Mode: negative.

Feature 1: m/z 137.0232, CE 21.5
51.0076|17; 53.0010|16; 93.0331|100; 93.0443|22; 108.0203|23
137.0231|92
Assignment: Losses from the precursor: CO2 to 93.0331. The spectrum may be mixed. Elutes at 10.9 min.

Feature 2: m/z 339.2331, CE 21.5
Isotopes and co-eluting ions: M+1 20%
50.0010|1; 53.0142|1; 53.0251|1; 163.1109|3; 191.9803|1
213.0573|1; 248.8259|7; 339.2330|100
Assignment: Composition C23H31O2-; not identified further. A better scan would help confirm this. Elutes at 10.8 min.

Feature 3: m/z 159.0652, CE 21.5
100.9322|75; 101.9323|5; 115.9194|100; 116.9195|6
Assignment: Reads as inorganic or metal-containing ion. Estimated probability 0.80. The spectrum may be mixed. Elutes at 10.9 min.

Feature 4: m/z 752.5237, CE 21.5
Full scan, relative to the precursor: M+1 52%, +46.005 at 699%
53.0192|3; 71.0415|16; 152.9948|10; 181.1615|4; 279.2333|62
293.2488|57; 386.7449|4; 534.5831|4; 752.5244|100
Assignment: Tentative composition C42H75NO8P-. Elutes at 10.9 min.
Fragment ions: 279.2333 C18H31O2- | 293.2488 C19H33O2- | 752.5244 C42H75NO8P- precursor

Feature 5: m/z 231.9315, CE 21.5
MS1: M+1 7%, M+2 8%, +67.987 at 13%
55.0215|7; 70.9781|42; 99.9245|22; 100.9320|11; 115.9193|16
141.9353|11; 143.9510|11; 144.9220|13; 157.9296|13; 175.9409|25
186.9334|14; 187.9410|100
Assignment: Reads as inorganic or metal-containing ion. Estimated probability 0.80. Elutes at 10.8 min.

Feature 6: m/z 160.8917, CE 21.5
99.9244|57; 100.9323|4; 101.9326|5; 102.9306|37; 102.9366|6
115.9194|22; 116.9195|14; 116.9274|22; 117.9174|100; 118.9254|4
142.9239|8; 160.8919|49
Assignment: Reads as inorganic or metal-containing ion. Estimated probability 0.80. The spectrum may be mixed. Elutes at 10.8 min.

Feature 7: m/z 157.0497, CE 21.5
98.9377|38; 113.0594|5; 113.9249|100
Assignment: Reads as inorganic or metal-containing ion. Estimated probability 0.80. The spectrum may be mixed. Elutes at 10.8 min.

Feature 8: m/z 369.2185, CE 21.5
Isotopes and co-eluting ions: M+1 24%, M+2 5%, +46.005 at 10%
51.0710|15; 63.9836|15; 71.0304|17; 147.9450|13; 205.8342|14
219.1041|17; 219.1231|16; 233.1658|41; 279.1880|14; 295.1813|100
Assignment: Tentative composition C22H29N2O3-. Estimated probability 0.56. Elutes at 10.8 min.
Fragment ions: 233.1658 C14H21N2O- | 295.1813 C19H23N2O- loss of C3H6O2

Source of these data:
Sample origin: Solanum lycopersicum
Mass spectrometer: Thermo Q Exactive Plus Orbitrap
Preparation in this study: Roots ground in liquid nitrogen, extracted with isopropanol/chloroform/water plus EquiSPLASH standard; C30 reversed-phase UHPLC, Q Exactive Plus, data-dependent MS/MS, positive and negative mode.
Run details: extract: isopropanol/chloroform/methanol lipid extraction; method: C30 reversed phase, negative mode; treatment: hypoxia (48 h waterlogging); material: roots; strain: Moneymaker
Study: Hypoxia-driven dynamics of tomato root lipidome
